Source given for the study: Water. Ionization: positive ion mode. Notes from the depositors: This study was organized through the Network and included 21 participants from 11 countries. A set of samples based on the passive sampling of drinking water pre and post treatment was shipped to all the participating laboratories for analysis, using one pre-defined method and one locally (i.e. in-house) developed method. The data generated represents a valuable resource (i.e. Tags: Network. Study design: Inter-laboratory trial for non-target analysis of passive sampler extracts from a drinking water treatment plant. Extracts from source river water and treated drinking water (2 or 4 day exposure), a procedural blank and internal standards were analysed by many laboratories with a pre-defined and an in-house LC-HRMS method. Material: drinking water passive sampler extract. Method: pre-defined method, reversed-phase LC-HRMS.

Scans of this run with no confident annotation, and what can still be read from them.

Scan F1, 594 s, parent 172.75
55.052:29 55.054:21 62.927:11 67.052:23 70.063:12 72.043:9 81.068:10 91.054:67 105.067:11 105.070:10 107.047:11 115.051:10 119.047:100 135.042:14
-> Unassigned.

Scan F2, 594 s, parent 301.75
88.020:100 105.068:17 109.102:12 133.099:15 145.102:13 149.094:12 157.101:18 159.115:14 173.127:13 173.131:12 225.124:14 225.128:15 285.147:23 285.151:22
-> Unassigned.

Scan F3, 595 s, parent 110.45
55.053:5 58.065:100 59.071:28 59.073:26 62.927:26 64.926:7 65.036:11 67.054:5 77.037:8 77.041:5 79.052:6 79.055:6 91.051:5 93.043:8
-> Unassigned.

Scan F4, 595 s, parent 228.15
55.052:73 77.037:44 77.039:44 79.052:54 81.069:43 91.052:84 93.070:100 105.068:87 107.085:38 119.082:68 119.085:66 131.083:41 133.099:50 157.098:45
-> Low-mass fragments fit 107.085 C8H11+, 93.070 C7H9+.

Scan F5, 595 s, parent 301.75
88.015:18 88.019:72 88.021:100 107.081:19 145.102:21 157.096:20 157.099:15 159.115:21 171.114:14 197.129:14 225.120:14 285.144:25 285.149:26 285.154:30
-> No confident match or formula.

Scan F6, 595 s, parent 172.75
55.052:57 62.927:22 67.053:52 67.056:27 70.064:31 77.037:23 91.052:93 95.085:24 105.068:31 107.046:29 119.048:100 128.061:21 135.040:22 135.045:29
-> Unknown.

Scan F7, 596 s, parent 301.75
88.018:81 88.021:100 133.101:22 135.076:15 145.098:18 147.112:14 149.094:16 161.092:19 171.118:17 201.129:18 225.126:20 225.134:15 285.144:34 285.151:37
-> No confident match or formula.

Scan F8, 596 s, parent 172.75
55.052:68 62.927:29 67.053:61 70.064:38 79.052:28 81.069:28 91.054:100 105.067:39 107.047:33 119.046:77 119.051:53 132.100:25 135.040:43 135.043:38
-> Unknown.
